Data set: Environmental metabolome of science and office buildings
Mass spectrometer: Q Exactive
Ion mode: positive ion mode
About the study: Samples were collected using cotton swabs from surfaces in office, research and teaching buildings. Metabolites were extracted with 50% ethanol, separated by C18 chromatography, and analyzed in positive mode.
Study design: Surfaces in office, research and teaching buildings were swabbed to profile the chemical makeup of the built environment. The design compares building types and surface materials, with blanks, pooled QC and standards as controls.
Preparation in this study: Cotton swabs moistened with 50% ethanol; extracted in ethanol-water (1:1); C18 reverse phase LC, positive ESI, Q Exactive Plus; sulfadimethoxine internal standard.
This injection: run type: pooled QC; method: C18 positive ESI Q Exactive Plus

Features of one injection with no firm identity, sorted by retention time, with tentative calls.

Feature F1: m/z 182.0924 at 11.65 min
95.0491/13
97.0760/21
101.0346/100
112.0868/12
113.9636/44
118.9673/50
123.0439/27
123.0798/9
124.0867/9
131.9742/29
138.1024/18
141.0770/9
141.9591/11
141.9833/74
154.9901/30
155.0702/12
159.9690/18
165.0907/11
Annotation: Tentative composition C8H12N3O2+. This spectrum alone may not be enough to confirm it. Some main peaks are unassigned, so the spectrum may be mixed.

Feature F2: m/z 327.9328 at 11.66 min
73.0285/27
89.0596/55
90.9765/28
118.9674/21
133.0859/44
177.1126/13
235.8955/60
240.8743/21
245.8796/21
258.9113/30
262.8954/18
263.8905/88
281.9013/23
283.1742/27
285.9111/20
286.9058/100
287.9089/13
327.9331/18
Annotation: Reads as inorganic or metal-containing ion. (p = 0.80)

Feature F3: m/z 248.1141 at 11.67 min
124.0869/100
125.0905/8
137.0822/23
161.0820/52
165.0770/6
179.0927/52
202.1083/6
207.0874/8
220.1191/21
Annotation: Tentative composition C11H14N5O2+. (p = 0.61).
Peak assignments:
- m/z 220.1191 C10H14N5O+ (CO lost)
- m/z 207.0874 C9H11N4O2+ (C2H3N lost)
- m/z 202.1083 C10H12N5+ (CH2O2 lost)
- m/z 179.0927 C8H11N4O+ (C3H3NO lost)
- m/z 165.0770 C7H9N4O+ (C4H5NO lost)
- m/z 161.0820 C8H9N4+ (C3H5NO2 lost)
- m/z 137.0822 C6H9N4+
- m/z 124.0869 C6H10N3+

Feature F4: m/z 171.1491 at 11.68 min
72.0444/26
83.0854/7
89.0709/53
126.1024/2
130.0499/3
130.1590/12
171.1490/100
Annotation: C9H19N2O+; most likely C9H18N2O as [M+H]+. No structure assigned. (p = 0.90).
Ranked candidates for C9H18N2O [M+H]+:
- 25% 3-Cyclohexyl-1,1-dimethylurea, CN(C)C(=O)NC1CCCCC1
- 75% other
Peak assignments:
- m/z 171.1490 C9H19N2O+ precursor
- m/z 89.0709 C3H9N2O+ (C6H10 lost)
- m/z 83.0854 C6H11+ (C3H8N2O lost)
- m/z 72.0444 C3H6NO+ (C6H13N lost)

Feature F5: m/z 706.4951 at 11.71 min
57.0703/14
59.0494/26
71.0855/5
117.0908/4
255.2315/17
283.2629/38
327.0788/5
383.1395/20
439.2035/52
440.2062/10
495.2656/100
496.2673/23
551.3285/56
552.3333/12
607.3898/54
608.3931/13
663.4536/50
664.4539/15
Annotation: Fragments with one fitting formula: 59.0494 C3H7O+, 57.0703 C4H9+.

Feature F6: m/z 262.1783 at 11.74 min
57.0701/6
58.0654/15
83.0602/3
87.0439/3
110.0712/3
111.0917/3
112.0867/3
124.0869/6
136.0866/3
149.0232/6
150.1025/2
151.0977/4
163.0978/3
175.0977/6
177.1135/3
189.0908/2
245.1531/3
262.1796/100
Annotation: Fragments with one fitting formula: 163.0978 C8H11N4+, 151.0977 C7H11N4+, 112.0867 C5H10N3+, 111.0917 C6H11N2+, 87.0439 C4H7O2+, 83.0602 C4H7N2+, 58.0654 C3H8N+, 57.0701 C4H9+.

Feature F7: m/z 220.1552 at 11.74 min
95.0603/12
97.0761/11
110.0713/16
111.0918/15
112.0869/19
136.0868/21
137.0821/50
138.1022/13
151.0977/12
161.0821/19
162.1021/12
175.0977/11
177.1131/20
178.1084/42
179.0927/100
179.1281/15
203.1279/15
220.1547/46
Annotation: Tentative composition C11H18N5+. (p = 0.52).
Peak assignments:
- m/z 220.1547 C11H18N5+ precursor
- m/z 178.1084 C8H12N5+ (C3H6 lost)
- m/z 175.0977 C9H11N4+ (C2H7N lost)
- m/z 162.1021 C9H12N3+ (C2H6N2 lost)
- m/z 161.0821 C8H9N4+ (C3H9N lost)
- m/z 151.0977 C7H11N4+ (C4H7N lost)
- m/z 138.1022 C7H12N3+ (C4H6N2 lost)
- m/z 137.0821 C6H9N4+ (C5H9N lost)
- m/z 136.0868 C7H10N3+ (C4H8N2 lost)
- m/z 112.0869 C5H10N3+
- m/z 111.0918 C6H11N2+
- m/z 110.0713 C5H8N3+
- m/z 97.0761 C5H9N2+
- m/z 95.0603 C5H7N2+

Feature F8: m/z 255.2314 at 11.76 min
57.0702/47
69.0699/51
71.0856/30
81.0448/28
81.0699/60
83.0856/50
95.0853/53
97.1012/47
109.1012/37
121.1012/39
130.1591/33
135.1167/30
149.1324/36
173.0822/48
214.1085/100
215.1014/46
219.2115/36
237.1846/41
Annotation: Ion formula C16H31O2+; adduct and structure open. (p = 1.00).
Peak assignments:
- m/z 219.2115 C16H27+ (2 H2O lost)
- m/z 135.1167 C10H15+
- m/z 121.1012 C9H13+
- m/z 109.1012 C8H13+
- m/z 97.1012 C7H13+
- m/z 95.0853 C7H11+
- m/z 83.0856 C6H11+
- m/z 81.0699 C6H9+
- m/z 71.0856 C5H11+
- m/z 69.0699 C5H9+
- m/z 57.0702 C4H9+

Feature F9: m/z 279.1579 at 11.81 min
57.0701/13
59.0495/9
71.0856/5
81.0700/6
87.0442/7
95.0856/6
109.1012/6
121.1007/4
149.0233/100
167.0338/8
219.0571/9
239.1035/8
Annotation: C16H23O4+; most likely C16H22O4 as [M+H]+. No structure assigned. This scan alone may not settle the call. (p = 0.73).
Ranked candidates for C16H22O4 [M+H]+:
- 20% Octyl hydrogen phthalate, CCCCCCCCOC(=O)c1ccccc1C(=O)O
- 6% Diisobutyl phthalate, CC(C)COC(=O)c1ccccc1C(=O)OCC(C)C
- 5% MEHP, CCCCC(CC)COC(=O)c1ccccc1C(=O)O
- 4% Dibutyl phthalate, CCCCOC(=O)c1ccccc1C(=O)OCCCC
- 65% other
Peak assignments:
- m/z 167.0338 C8H7O4+
- m/z 149.0233 C8H5O3+
- m/z 121.1007 C9H13+
- m/z 109.1012 C8H13+
- m/z 95.0856 C7H11+
- m/z 87.0442 C4H7O2+
- m/z 81.0700 C6H9+
- m/z 71.0856 C5H11+
- m/z 59.0495 C3H7O+
- m/z 57.0701 C4H9+

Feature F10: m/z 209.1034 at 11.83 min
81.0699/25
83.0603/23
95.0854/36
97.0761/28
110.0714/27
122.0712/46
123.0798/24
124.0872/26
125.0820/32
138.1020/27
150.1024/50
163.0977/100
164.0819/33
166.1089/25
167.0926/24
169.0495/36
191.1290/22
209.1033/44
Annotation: Tentative composition C9H13N4O2+. (p = 0.78).
Peak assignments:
- m/z 209.1033 C9H13N4O2+ precursor
- m/z 167.0926 C7H11N4O+ (C2H2O lost)
- m/z 164.0819 C8H10N3O+ (CH3NO lost)
- m/z 163.0977 C8H11N4+ (CH2O2 lost)
- m/z 150.1024 C8H12N3+ (CHNO2 lost)
- m/z 138.1020 C7H12N3+ (C2HNO2 lost)
- m/z 125.0820 C5H9N4+ (C4H4O2 lost)
- m/z 124.0872 C6H10N3+ (C3H3NO2 lost)
- m/z 122.0712 C6H8N3+ (C3H5NO2 lost)
- m/z 110.0714 C5H8N3+ (C4H5NO2 lost)
- m/z 97.0761 C5H9N2+
- m/z 95.0854 C7H11+
- m/z 83.0603 C4H7N2+
- m/z 81.0699 C6H9+

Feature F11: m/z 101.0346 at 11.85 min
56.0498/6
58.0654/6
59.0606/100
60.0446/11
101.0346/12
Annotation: C3H5N2O2+; most likely C3H4N2O2 as [M+H]+. No structure assigned. Some main peaks are unassigned, so the spectrum may be mixed.

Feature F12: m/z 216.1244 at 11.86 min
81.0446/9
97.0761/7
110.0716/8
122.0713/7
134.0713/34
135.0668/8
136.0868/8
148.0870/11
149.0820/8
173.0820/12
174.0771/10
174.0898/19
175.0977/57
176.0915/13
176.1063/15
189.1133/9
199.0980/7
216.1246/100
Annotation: Ion formula C11H14N5+; adduct and structure open. This scan alone may not settle the call. (p = 0.94).
Peak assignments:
- m/z 216.1246 C11H14N5+ precursor
- m/z 199.0980 C11H11N4+ (NH3 lost)
- m/z 189.1133 C10H13N4+ (HCN lost)
- m/z 176.1063 C9H12N4+•
- m/z 175.0977 C9H11N4+ (C2H3N lost)
- m/z 174.0898 C9H10N4+•
- m/z 174.0771 C8H8N5+ (C3H6 lost)
- m/z 173.0820 C9H9N4+ (C2H5N lost)
- m/z 149.0820 C7H9N4+ (C4H5N lost)
- m/z 148.0870 C8H10N3+ (C3H4N2 lost)
- m/z 136.0868 C7H10N3+ (C4H4N2 lost)
- m/z 135.0668 C6H7N4+ (C5H7N lost)
- m/z 134.0713 C7H8N3+ (C4H6N2 lost)
- m/z 122.0713 C6H8N3+ (C5H6N2 lost)
- m/z 110.0716 C5H8N3+
- m/z 97.0761 C5H9N2+
- m/z 81.0446 C4H5N2+

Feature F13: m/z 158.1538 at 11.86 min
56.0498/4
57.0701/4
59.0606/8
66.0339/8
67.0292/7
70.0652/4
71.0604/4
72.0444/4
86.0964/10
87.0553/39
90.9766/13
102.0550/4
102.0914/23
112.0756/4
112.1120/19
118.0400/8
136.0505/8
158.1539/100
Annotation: C9H20NO+; most likely C9H19NO as [M+H]+. No structure assigned.

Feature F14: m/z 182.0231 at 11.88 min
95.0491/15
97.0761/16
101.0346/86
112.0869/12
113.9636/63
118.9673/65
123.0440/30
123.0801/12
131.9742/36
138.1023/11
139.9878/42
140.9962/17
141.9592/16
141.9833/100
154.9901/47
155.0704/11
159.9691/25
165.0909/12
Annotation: Fragments with one fitting formula: 101.0346 C3H5N2O2+.

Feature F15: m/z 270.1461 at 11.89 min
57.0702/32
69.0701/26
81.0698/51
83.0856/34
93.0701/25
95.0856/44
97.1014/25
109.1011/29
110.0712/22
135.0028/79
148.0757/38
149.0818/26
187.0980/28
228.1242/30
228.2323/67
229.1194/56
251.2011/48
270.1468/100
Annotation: Fragments with one fitting formula: 149.0818 C7H9N4+, 110.0712 C5H8N3+, 109.1011 C8H13+, 97.1014 C7H13+, 95.0856 C7H11+, 93.0701 C7H9+, 83.0856 C6H11+, 81.0698 C6H9+, 69.0701 C5H9+, 57.0702 C4H9+.
